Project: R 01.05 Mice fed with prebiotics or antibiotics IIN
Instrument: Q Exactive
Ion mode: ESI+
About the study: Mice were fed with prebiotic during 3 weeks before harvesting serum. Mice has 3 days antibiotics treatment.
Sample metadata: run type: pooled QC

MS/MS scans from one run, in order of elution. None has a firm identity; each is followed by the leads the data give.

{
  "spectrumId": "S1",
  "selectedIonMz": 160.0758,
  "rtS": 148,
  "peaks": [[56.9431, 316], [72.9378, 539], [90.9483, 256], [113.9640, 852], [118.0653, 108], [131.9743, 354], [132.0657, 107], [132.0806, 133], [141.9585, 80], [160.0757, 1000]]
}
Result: The ion is C10H10NO+. A better scan would help confirm this. Much of the strong signal is not assigned to this ion.

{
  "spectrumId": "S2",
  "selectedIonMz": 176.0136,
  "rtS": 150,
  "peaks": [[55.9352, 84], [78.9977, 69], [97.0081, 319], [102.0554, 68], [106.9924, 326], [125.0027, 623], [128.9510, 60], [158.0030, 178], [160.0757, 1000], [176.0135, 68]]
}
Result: Precursor loses H2O to 158.0030.

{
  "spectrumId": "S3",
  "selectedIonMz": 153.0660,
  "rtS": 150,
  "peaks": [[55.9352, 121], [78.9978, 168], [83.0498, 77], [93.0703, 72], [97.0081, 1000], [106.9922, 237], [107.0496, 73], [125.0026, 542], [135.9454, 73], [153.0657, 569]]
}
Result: The ion is C7H9N2O2+. A better scan would help confirm this. Much of the strong signal is not assigned to this ion.
